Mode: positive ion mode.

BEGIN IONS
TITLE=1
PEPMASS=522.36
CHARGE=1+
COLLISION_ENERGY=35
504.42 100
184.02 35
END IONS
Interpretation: Composition C26H53NO7P+; not identified further. A better scan would help confirm this. Retention 45.0 min.

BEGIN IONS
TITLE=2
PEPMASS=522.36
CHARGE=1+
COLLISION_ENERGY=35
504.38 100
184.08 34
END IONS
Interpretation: Composition C26H53NO7P+; not identified further. A better scan would help confirm this. Retention 45.0 min.

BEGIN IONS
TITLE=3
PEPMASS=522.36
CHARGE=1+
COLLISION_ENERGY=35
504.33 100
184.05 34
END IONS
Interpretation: Composition C26H53NO7P+; not identified further. A better scan would help confirm this. Retention 45.1 min.

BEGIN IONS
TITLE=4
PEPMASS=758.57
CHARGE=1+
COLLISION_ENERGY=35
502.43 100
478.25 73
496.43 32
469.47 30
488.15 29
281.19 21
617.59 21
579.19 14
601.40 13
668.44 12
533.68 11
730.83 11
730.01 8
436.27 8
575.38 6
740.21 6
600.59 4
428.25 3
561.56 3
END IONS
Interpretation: Best ion formula, uncertain: C42H81NO8P+. A better scan would help confirm this. Retention 45.2 min.

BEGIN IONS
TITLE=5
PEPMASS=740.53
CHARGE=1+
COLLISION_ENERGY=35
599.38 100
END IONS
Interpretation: Best ion formula, uncertain: C41H75NO8P+. A better scan would help confirm this. Retention 46.2 min.

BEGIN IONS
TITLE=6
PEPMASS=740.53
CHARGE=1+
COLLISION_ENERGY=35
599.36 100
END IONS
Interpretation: Best ion formula, uncertain: C41H75NO8P+. A better scan would help confirm this. Retention 46.2 min.

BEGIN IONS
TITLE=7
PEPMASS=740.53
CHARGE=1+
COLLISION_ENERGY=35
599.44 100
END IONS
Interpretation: Best ion formula, uncertain: C41H75NO8P+. A better scan would help confirm this. Retention 46.2 min.

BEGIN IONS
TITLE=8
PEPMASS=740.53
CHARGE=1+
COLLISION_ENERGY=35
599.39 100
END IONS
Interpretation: Best ion formula, uncertain: C41H75NO8P+. A better scan would help confirm this. Retention 46.4 min.

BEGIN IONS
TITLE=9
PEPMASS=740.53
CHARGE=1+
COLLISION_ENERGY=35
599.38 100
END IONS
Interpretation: Best ion formula, uncertain: C41H75NO8P+. A better scan would help confirm this. Retention 46.4 min.

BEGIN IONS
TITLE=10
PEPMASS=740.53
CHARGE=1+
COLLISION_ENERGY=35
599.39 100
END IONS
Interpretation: Best ion formula, uncertain: C41H75NO8P+. A better scan would help confirm this. Retention 46.5 min.

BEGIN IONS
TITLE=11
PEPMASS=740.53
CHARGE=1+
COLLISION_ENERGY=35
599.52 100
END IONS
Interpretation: Best ion formula, uncertain: C41H75NO8P+. A better scan would help confirm this. Retention 46.5 min.

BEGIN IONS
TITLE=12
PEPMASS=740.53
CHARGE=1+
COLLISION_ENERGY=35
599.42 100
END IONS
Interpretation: Best ion formula, uncertain: C41H75NO8P+. A better scan would help confirm this. Retention 46.6 min.

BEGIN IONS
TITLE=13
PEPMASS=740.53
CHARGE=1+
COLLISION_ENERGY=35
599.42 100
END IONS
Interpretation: Tentatively the lipid PE 34:1 (C39H76NO8P, [M+Na]+). Another ion of the same compound would help confirm this. Retention 46.6 min.

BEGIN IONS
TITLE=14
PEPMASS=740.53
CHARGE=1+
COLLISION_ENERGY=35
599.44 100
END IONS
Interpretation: Tentatively the lipid PE 34:1 (C39H76NO8P, [M+Na]+). Another ion of the same compound would help confirm this. Retention 46.7 min.

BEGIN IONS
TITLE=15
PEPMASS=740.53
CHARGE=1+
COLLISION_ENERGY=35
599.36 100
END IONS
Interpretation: Tentatively the lipid PE 34:1 (C39H76NO8P, [M+Na]+). Another ion of the same compound would help confirm this. Retention 46.7 min.

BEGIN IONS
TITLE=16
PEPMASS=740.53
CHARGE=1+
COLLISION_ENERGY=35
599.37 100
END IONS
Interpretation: Tentatively the lipid PE 34:1 (C39H76NO8P, [M+Na]+). Another ion of the same compound would help confirm this. Retention 46.8 min.

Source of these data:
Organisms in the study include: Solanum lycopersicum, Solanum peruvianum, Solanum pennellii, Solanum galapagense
Mass spectrometer: LTQ-FT (Thermo Fisher Scientific)
Sample: organism: Solanum galapagense; tissue: fruit; cultivar: LA1408
Title: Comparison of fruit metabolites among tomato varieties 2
